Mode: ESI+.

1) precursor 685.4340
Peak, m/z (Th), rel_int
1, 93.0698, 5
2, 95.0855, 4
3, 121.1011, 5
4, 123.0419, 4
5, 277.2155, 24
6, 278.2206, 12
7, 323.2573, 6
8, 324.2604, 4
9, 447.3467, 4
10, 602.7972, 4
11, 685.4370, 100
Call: Best ion formula, uncertain: C42H63NaO4P+. Another ion of the same compound would help confirm this. It comes off at 875 s.

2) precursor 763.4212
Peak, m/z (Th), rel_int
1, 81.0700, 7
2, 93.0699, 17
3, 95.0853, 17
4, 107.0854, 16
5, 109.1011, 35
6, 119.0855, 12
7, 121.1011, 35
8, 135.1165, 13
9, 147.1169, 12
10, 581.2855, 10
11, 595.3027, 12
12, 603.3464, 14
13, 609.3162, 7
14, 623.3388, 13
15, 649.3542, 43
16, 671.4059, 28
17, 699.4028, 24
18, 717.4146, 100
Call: Neutral losses: CH2O2 to 717.4146. Low-mass fragments fit 147.1169 C11H15+, 135.1165 C10H15+, 121.1011 C9H13+, 119.0855 C9H11+, 109.1011 C8H13+, 107.0854 C8H11+, 95.0853 C7H11+, 93.0699 C7H9+, 81.0700 C6H9+. It comes off at 845 s.

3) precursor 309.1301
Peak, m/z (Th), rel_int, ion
1, 79.0543, 3, C6H7+
2, 81.0701, 9, C6H9+
3, 93.0700, 5, C7H9+
4, 95.0855, 10, C7H11+
5, 107.0855, 6, C8H11+
6, 109.0647, 6, C7H9O+
7, 109.1012, 6, C8H13+
8, 111.0802, 4, C7H11O+
9, 121.1014, 6, C9H13+
10, 123.0804, 11, C8H11O+
11, 123.1166, 4, C9H15+
12, 125.0212, 5, C4H6NaO3+
13, 151.1118, 4, C10H15O+
14, 163.0729, 5, C8H12NaO2+
15, 207.0990, 6, C10H16NaO3+
16, 221.1152, 6, C11H18NaO3+ loss of C3H4O3
17, 251.0888, 6, C11H16NaO5+ loss of C3H6O
18, 309.1299, 100, C14H22NaO6+ (precursor)
Call: Best ion formula, uncertain: C14H22NaO6+. This scan alone may not settle the call. Estimated probability 0.61. It comes off at 848 s.

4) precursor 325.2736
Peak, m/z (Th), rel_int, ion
1, 71.0858, 100, C5H11+
2, 79.0544, 19, C6H7+
3, 81.0700, 72, C6H9+
4, 83.0856, 18, C6H11+
5, 93.0699, 22, C7H9+
6, 95.0855, 56, C7H11+
7, 99.0804, 92, C6H11O+
8, 105.0699, 18, C8H9+
9, 107.0854, 23, C8H11+
10, 109.1011, 26, C8H13+
11, 121.1011, 20, C9H13+
12, 147.1167, 69, C11H15+
13, 163.1481, 25, C12H19+
14, 165.1273, 22, C11H17O+
15, 181.1586, 20, C12H21O+
16, 243.2105, 28, C18H27+ loss of C2H10O3
17, 261.2208, 34, C18H29O+ loss of C2H8O2
18, 279.2314, 93, C18H31O2+ loss of C2H6O
Call: C20H37O3+; most likely C20H36O3 as [M+H]+. No structure assigned. Likely class: Fatty Acyls. Estimated probability 0.84. It comes off at 847 s.

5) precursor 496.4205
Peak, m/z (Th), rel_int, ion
1, 71.0859, 24, C5H11+
2, 73.0650, 2, 
3, 83.0856, 4, 
4, 85.1013, 19, C6H13+
5, 87.0442, 4, C4H7O2+
6, 89.0597, 100, 
7, 95.0855, 4, C7H11+
8, 97.0647, 3, 
9, 97.1007, 4, 
10, 107.0707, 4, C4H11O3+
11, 133.0859, 50, 
12, 177.1125, 10, 
13, 178.9979, 3, 
14, 283.1754, 14, C12H27O7+
15, 285.2793, 3, 
16, 329.3036, 3, 
17, 447.3482, 8, 
18, 479.3968, 12, C26H55O7+ loss of NH3
Call: [M+NH4]+ of C26H54O7; a weak lead is 3,6,9,12,15,18-Hexaoxadotriacontan-1-ol, CCCCCCCCCCCCCCOCCOCCOCCOCCOCCOCCO or something close to it. Likely class: Organooxygen compounds. Estimated probability 0.57. It comes off at 857 s.
Chance of each structure for C26H54O7 [M+NH4]+: 3,6,9,12,15,18-Hexaoxadotriacontan-1-ol, CCCCCCCCCCCCCCOCCOCCOCCOCCOCCOCCO (0.57) | something else (0.43)

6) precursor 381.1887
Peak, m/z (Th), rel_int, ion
1, 123.0419, 8, C5H8NaO2+
2, 123.0798, 6, C8H11O+
3, 125.0211, 5, C4H6NaO3+
4, 137.0573, 4, C6H10NaO2+
5, 174.8647, 4, 
6, 179.1040, 5, C9H16NaO2+
7, 181.0838, 6, C8H14NaO3+
8, 193.0834, 5, C9H14NaO3+
9, 195.0990, 4, C9H16NaO3+
10, 209.0791, 29, C9H14NaO4+
11, 223.0955, 5, C12H15O4+
12, 244.1194, 4, 
13, 267.1200, 8, C12H20NaO5+
14, 293.1355, 4, C14H22NaO5+ loss of C4H8O2
15, 293.1717, 4, C15H26NaO4+ loss of C3H4O3
16, 321.1671, 5, C16H26NaO5+ loss of C2H4O2
17, 336.2290, 6, 
18, 381.1905, 100, C18H30NaO7+ (precursor)
Call: Best ion formula, uncertain: C18H30NaO7+. This scan alone may not settle the call. Estimated probability 0.86. It comes off at 881 s.

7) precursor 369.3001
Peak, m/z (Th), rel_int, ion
1, 79.0544, 22, C6H7+
2, 81.0700, 34, C6H9+
3, 91.0542, 14, C7H7+
4, 93.0699, 35, C7H9+
5, 95.0491, 14, C6H7O+
6, 95.0855, 33, C7H11+
7, 105.0699, 13, C8H9+
8, 107.0855, 21, C8H11+
9, 109.1012, 30, C8H13+
10, 119.0855, 15, C9H11+
11, 121.1011, 23, C9H13+
12, 133.1011, 14, C10H13+
13, 135.1167, 16, C10H15+
14, 137.0961, 19, C9H13O+
15, 139.1118, 17, C9H15O+
16, 147.1167, 12, C11H15+
17, 277.2157, 100, 
18, 323.2578, 28, C20H35O3+ loss of C2H6O
Call: Best ion formula, uncertain: C22H41O4+. This scan alone may not settle the call. Estimated probability 0.82. It comes off at 843 s.

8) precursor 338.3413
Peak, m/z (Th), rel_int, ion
1, 71.0858, 26, C5H11+
2, 81.0700, 38, C6H9+
3, 83.0856, 69, C6H11+
4, 93.0699, 23, C7H9+
5, 95.0855, 45, C7H11+
6, 97.0648, 20, C6H9O+
7, 97.1011, 67, C7H13+
8, 100.0756, 20, C5H10NO+
9, 107.0855, 20, C8H11+
10, 109.1012, 26, C8H13+
11, 111.1168, 25, C8H15+
12, 114.0913, 19, C6H12NO+
13, 121.1011, 27, C9H13+
14, 135.1168, 31, C10H15+
15, 149.1324, 22, C11H17+
16, 303.3037, 35, C22H39+ loss of H2O + NH3
17, 321.3148, 45, C22H41O+ loss of NH3
18, 338.3413, 100, C22H44NO+ (precursor)
Call: C22H44NO+; most likely C22H43NO as [M+H]+. No structure assigned. Likely class: Fatty Acyls. Estimated probability 0.98. It comes off at 858 s.

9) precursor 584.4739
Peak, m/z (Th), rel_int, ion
1, 71.0859, 21, C5H11+
2, 73.0650, 8, C4H9O+
3, 83.0856, 4, C6H11+
4, 85.1012, 16, C6H13+
5, 89.0597, 100, C4H9O2+
6, 97.1014, 4, C7H13+
7, 107.0702, 3, 
8, 117.0909, 5, C6H13O2+
9, 133.0859, 61, C6H13O3+
10, 177.1118, 25, C8H17O4+
11, 221.1383, 2, 
12, 281.7655, 2, 
13, 283.1752, 3, 
14, 285.2782, 9, C18H37O2+
15, 329.3039, 3, 
16, 371.2274, 3, 
17, 447.3439, 7, 
18, 567.4407, 4, 
Call: [M+NH4]+ of C30H62O9; a weak lead is CCCCCCCCCCCCCCOCCOCCOCCOCCOCCOCCOCCOCCO or something close to it. Likely class: Organooxygen compounds. Estimated probability 0.57. It comes off at 855 s.
Chance of each structure for C30H62O9 [M+NH4]+: CCCCCCCCCCCCCCOCCOCCOCCOCCOCCOCCOCCOCCO (0.57) | something else (0.43)

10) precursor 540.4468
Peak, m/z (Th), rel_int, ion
1, 71.0858, 21, C5H11+
2, 73.0652, 3, 
3, 83.0857, 3, 
4, 85.1012, 17, C6H13+
5, 87.0443, 3, 
6, 89.0597, 100, 
7, 93.0341, 2, 
8, 95.0854, 3, 
9, 97.1012, 4, 
10, 107.0702, 4, 
11, 111.1170, 2, 
12, 133.0859, 42, 
13, 177.1117, 14, 
14, 285.2784, 4, 
15, 327.2010, 5, C14H31O8+
16, 447.3464, 9, 
17, 448.3540, 3, 
18, 523.4206, 12, C28H59O8+ loss of NH3
Call: [M+NH4]+ of C28H58O8; a weak lead is CCCCCCCCCCCCCCOCCOCCOCCOCCOCCOCCOCCO or something close to it. Likely class: Organooxygen compounds. Estimated probability 0.52. It comes off at 856 s.
Chance of each structure for C28H58O8 [M+NH4]+: CCCCCCCCCCCCCCOCCOCCOCCOCCOCCOCCOCCO (0.52) | something else (0.48)

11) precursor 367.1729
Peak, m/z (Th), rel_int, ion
1, 109.1016, 4, C8H13+
2, 121.0627, 6, C6H10NaO+
3, 123.0417, 33, C5H8NaO2+
4, 125.0208, 15, C4H6NaO3+
5, 137.0572, 4, C6H10NaO2+
6, 179.0685, 7, C8H12NaO3+
7, 191.0686, 4, C9H12NaO3+
8, 209.0786, 18, C9H14NaO4+
9, 223.0949, 20, C10H16NaO4+
10, 232.7361, 4, 
11, 237.1102, 9, C11H18NaO4+
12, 265.1410, 6, C13H22NaO4+
13, 279.1241, 5, C15H19O5+ loss of C2H9NaO2
14, 279.1569, 9, C14H24NaO4+ loss of C3H4O3
15, 293.1360, 4, C14H22NaO5+ loss of C3H6O2
16, 305.1701, 5, 
17, 309.1324, 13, 
18, 367.1730, 100, C17H28NaO7+ (precursor)
Call: Best ion formula, uncertain: C17H28NaO7+. This scan alone may not settle the call. Estimated probability 0.69. It comes off at 882 s.

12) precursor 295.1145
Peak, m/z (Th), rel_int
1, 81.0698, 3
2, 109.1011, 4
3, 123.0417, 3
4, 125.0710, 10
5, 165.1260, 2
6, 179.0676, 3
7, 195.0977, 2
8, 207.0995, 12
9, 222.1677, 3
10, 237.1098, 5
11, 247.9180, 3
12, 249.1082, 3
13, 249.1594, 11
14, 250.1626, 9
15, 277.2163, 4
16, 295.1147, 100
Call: Best ion formula, uncertain: C13H20NaO6+. This spectrum alone may not be enough to confirm it. It comes off at 884 s.

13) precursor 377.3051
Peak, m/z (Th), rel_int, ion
1, 81.0701, 11, C6H9+
2, 93.0699, 5, C7H9+
3, 95.0855, 10, C7H11+
4, 97.0648, 5, C6H9O+
5, 107.0853, 8, C8H11+
6, 109.0649, 7, C7H9O+
7, 109.1012, 7, C8H13+
8, 119.0856, 6, C9H11+
9, 121.1013, 5, C9H13+
10, 123.0803, 40, C8H11O+
11, 123.1168, 6, C9H15+
12, 137.0962, 6, C9H13O+
13, 147.1169, 5, C11H15+
14, 156.1381, 4, 
15, 179.1430, 48, C12H19O+
16, 321.2407, 8, 
17, 331.2625, 8, C22H35O2+ loss of C2H6O
18, 377.3053, 100, C24H41O3+ (precursor)
Call: C24H41O3+; most likely C24H40O3 as [M+H]+. No structure assigned. Likely class: Fatty Acyls. Estimated probability 0.87. It comes off at 851 s.
Chance of each structure for C24H40O3 [M+H]+: CCCCCc1oc(C=CCCCCCCCCC(=O)OCC)c(C)c1C (in silico) (0.16) | something else (0.84)

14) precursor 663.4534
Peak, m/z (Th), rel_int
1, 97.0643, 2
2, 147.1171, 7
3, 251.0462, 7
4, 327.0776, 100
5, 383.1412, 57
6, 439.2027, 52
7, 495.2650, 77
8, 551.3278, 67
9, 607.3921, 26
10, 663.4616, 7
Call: Ranked ion formulas (unconfirmed): C42H64O4P+, score 0.47. Neutral losses: C4H8 to 607.3921. Low-mass fragments fit 147.1171 C11H15+. It comes off at 865 s.

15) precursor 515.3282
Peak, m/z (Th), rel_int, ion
1, 147.1167, 3, 
2, 197.0364, 28, C9H10O3P+
3, 215.0469, 12, C9H12O4P+
4, 291.0773, 48, C15H16O4P+
5, 347.1412, 49, C19H24O4P+
6, 403.2034, 100, C23H32O4P+
7, 447.3479, 3, 
8, 459.2663, 70, C27H40O4P+ loss of C4H8
9, 515.3259, 17, C31H48O4P+ (precursor)
Call: C31H48O4P+; most likely C31H47O4P as [M+H]+. No structure assigned. Estimated probability 0.83. It comes off at 871 s.

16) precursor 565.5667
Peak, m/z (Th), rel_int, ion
1, 81.0702, 2, 
2, 95.0856, 3, 
3, 109.1014, 3, 
4, 277.2175, 3, 
5, 281.2946, 32, C18H37N2+
6, 282.2788, 100, C18H36NO+
7, 299.3049, 22, C18H39N2O+
8, 309.3258, 30, C20H41N2+
9, 310.3098, 93, C20H40NO+
10, 327.3368, 21, C20H43N2O+
11, 565.5689, 11, C36H73N2O2+ (precursor)
Call: Likely N-[2-(hexadecanoylamino)ethyl]octadecanamide, CCCCCCCCCCCCCCCCCC(=O)NCCNC(=O)CCCCCCCCCCCCCCC or a close isomer (C36H72N2O2, [M+H]+). Likely class: Fatty Acyls. Estimated probability 0.73. It comes off at 851 s.
Chance of each structure for C36H72N2O2 [M+H]+: N-[2-(hexadecanoylamino)ethyl]octadecanamide, CCCCCCCCCCCCCCCCCC(=O)NCCNC(=O)CCCCCCCCCCCCCCC (0.73) | something else (0.27)

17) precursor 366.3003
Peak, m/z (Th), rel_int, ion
1, 79.0543, 7, C6H7+
2, 81.0700, 38, C6H9+
3, 83.0858, 4, C6H11+
4, 93.0699, 14, C7H9+
5, 95.0854, 33, C7H11+
6, 100.1121, 18, C6H14N+
7, 107.0857, 11, C8H11+
8, 109.1013, 16, C8H13+
9, 121.1012, 5, C9H13+
10, 123.1167, 13, C9H15+
11, 135.1160, 5, C10H15+
12, 137.1330, 5, C10H17+
13, 149.1325, 4, C11H17+
14, 154.1227, 6, C9H16NO+
15, 166.1583, 6, C11H20N+
16, 278.2463, 5, 
17, 324.2876, 30, 
18, 366.3008, 100, C22H40NO3+ (precursor)
Call: A weak lead: FA 20:2 amide of glycine, C22H39NO3, [M+H]+. Estimated probability 0.50. It comes off at 849 s.

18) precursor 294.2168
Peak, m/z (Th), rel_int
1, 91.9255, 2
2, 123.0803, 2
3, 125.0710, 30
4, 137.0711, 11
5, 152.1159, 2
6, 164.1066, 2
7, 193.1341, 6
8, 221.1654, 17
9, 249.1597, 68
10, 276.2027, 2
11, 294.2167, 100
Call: Ranked ion formulas (unconfirmed): C16H28N3O2+, score 0.86. Top candidate: [M+H]+ of C16H27N3O2. Under C16H28N3O2+: fragments: 249.1597 C14H21N2O2+, 221.1654 C13H21N2O+, 193.1341 C11H17N2O+, 137.0711 C7H9N2O+, 125.0710 C6H9N2O+. Neutral losses: C2H7N to 249.1597. It comes off at 853 s.

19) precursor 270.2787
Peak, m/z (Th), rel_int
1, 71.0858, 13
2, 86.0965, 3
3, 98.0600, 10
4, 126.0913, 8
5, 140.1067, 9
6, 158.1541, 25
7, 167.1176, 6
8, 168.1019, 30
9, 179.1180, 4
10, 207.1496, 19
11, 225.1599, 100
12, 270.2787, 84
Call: Low-mass fragments fit 158.1541 C9H20NO+, 71.0858 C5H11+. It comes off at 843 s.

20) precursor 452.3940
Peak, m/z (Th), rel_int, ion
1, 71.0857, 27, C5H11+
2, 85.1012, 14, C6H13+
3, 89.0597, 100, 
4, 97.0648, 4, 
5, 97.1007, 4, C7H13+
6, 97.9864, 4, 
7, 109.1008, 4, 
8, 125.0602, 4, 
9, 133.0858, 52, 
10, 145.1322, 4, 
11, 151.0973, 4, 
12, 177.1123, 8, 
13, 239.1490, 23, C10H23O6+
14, 360.2887, 5, 
15, 435.3679, 25, C24H51O6+ loss of NH3
16, 447.3468, 8, 
Call: Likely CCCCCCCCCCCCCCOCCOCCOCCOCCOCCO or a close isomer (C24H50O6, [M+NH4]+). Likely class: Organooxygen compounds. Estimated probability 0.72. It comes off at 859 s.
Chance of each structure for C24H50O6 [M+NH4]+: CCCCCCCCCCCCCCOCCOCCOCCOCCOCCO (0.72) | something else (0.28)

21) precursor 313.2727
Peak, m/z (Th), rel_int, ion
1, 71.0858, 27, C5H11+
2, 81.0699, 14, C6H9+
3, 83.0856, 15, C6H11+
4, 85.1012, 21, C6H13+
5, 89.0596, 3, 
6, 95.0856, 23, C7H11+
7, 97.0648, 2, C6H9O+
8, 97.1013, 5, C7H13+
9, 109.1012, 17, C8H13+
10, 123.0419, 6, 
11, 123.0804, 2, C8H11O+
12, 123.1168, 7, C9H15+
13, 181.0840, 9, 
14, 183.0630, 3, 
15, 239.2374, 3, C16H31O+ loss of C3H6O2
16, 257.2477, 6, C16H33O2+ loss of C3H4O
17, 268.1544, 4, 
18, 313.2733, 100, C19H37O3+ (precursor)
Call: Probably MG 16:0, C19H38O4, as [M+H-H2O]+. Estimated probability 0.77. It comes off at 847 s.

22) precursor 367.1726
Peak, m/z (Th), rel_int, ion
1, 79.0545, 13, C6H7+
2, 81.0700, 64, C6H9+
3, 83.0857, 14, C6H11+
4, 93.0699, 19, C7H9+
5, 95.0855, 58, C7H11+
6, 100.1121, 28, 
7, 107.0852, 15, C8H11+
8, 109.1011, 30, C8H13+
9, 119.0855, 12, C9H11+
10, 121.1013, 14, C9H13+
11, 123.0414, 21, C5H8NaO2+
12, 123.0804, 17, C8H11O+
13, 123.1166, 20, C9H15+
14, 265.1404, 19, C13H22NaO4+
15, 279.1567, 14, C14H24NaO4+ loss of C3H4O3
16, 324.2888, 22, 
17, 325.2936, 13, 
18, 367.1732, 100, C17H28NaO7+ (precursor)
Call: C17H28NaO7+; most likely C17H28O7 as [M+Na]+. No structure assigned. Estimated probability 0.72. It comes off at 847 s.

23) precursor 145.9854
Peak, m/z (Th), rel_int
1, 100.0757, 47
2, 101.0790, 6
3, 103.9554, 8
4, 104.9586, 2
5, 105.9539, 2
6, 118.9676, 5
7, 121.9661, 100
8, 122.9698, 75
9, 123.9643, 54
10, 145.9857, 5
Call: Likely inorganic or metal-containing ion. Estimated probability 0.80. It comes off at 874 s.

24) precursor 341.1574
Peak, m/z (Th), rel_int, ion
1, 90.9608, 3, 
2, 105.1398, 3, 
3, 123.0421, 5, C5H8NaO2+
4, 181.0824, 5, 
5, 183.0631, 16, C7H12NaO4+
6, 197.0784, 5, C8H14NaO4+
7, 209.0786, 18, C9H14NaO4+
8, 253.1405, 10, C12H22NaO4+ loss of C3H4O3
9, 341.1572, 100, C15H26NaO7+ (precursor)
Call: Best ion formula, uncertain: C15H26NaO7+. Estimated probability 0.60. It comes off at 882 s.

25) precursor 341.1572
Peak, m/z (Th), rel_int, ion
1, 71.0857, 5, C5H11+
2, 79.0542, 4, C6H7+
3, 81.0700, 13, C6H9+
4, 93.0699, 5, C7H9+
5, 95.0856, 13, C7H11+
6, 97.0648, 11, C6H9O+
7, 107.0855, 6, C8H11+
8, 109.1013, 6, C8H13+
9, 111.0441, 5, C6H7O2+
10, 121.1011, 6, C9H13+
11, 123.0416, 5, C5H8NaO2+
12, 123.0804, 12, C8H11O+
13, 137.0962, 6, C9H13O+
14, 183.0628, 12, C7H12NaO4+
15, 197.0786, 13, C8H14NaO4+
16, 209.0786, 25, C9H14NaO4+
17, 253.1402, 14, C12H22NaO4+ loss of C3H4O3
18, 341.1571, 100, C15H26NaO7+ (precursor)
Call: Best ion formula, uncertain: C15H26NaO7+. Estimated probability 0.60. It comes off at 848 s.

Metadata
Source: Solanum lycopersicum
Acquired on: Q Exactive
Study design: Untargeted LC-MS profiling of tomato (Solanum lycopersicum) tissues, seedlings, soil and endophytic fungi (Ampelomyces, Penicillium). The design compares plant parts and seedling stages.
This injection: extract: methanol-water (1:1); material: Roots; method: Scherzo column, positive ESI, Q Exactive
Data set: Tomato Endophyte Positive Mode
Tags: Tomato, Endophyte
MassIVE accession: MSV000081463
